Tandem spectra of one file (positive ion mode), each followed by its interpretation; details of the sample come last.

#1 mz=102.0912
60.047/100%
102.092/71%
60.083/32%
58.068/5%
Best ion formula, uncertain: C5H12NO+. RT 2.2 min.

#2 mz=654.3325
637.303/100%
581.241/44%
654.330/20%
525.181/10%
[M+NH4]+ of C33H50O8P2; best candidate, uncertain: CC(C)(C)c1ccc(OP2(=O)OCC3(CO2)COP(=O)(Oc2ccc(C(C)(C)C)cc2C(C)(C)C)OC3)c(C(C)(C)C)c1. Estimated probability 0.63. RT 2.6 min.
Annotated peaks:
- m/z 525.181 C25H35O8P2+
- m/z 581.241 C29H43O8P2+
- m/z 637.303 C33H51O8P2+
- m/z 654.330 C33H54NO8P2+ precursor
Candidates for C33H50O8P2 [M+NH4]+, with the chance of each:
- CC(C)(C)c1ccc(OP2(=O)OCC3(CO2)COP(=O)(Oc2ccc(C(C)(C)C)cc2C(C)(C)C)OC3)c(C(C)(C)C)c1 (0.63)
- something else (0.37)

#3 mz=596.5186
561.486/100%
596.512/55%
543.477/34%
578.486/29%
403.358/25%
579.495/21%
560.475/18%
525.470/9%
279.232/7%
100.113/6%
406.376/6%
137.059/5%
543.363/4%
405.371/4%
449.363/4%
Losses from the precursor: NH3 to 579.495. Small ions: 100.113 C6H14N+. RT 2.6 min.

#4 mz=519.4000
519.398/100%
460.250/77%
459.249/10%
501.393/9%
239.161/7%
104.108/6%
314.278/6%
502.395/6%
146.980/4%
Losses from the precursor: H2O to 501.393. Small ions: 104.108 C5H14NO+. RT 2.2 min.

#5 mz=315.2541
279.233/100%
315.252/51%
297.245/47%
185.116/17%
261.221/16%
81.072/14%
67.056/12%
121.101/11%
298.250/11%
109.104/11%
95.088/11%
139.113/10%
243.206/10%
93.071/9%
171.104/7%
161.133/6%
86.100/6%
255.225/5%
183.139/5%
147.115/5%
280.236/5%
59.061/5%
Losses from the precursor: H2O to 297.245, 2 H2O to 279.233. Small ions: 139.113 C9H15O+, 93.071 C7H9+. RT 2.5 min.

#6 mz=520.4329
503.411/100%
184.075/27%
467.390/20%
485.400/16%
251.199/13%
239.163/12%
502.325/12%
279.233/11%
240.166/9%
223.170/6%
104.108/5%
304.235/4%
Candidate ion formulas, none certain: C32H58NO4+ (score 0.22, explains 52%). RT 2.6 min.

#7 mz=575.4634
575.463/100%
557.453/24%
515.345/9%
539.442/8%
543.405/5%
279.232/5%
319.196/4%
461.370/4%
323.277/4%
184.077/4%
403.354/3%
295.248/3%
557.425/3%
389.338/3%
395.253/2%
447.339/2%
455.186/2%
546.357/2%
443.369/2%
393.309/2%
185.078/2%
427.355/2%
Losses from the precursor: H2O to 557.453, 2 H2O to 539.442. RT 2.2 min.

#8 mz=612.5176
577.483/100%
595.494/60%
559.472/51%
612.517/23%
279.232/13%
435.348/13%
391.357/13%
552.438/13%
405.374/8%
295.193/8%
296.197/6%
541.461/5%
Likely formula C36H66O6 ([M+NH4]+, ion C36H70NO6+). Estimated probability 0.86. RT 2.1 min.
Annotated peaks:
- m/z 279.232 C18H31O2+
- m/z 391.357 C26H47O2+
- m/z 405.374 C27H49O2+
- m/z 541.461 C36H61O3+
- m/z 552.438 C33H60O6+•
- m/z 559.472 C36H63O4+
- m/z 577.483 C36H65O5+
- m/z 595.494 C36H67O6+
- m/z 612.517 C36H70NO6+ precursor

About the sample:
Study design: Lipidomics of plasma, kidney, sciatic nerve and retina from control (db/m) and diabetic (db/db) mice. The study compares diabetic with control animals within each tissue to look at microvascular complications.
Run type: pooled QC
Study: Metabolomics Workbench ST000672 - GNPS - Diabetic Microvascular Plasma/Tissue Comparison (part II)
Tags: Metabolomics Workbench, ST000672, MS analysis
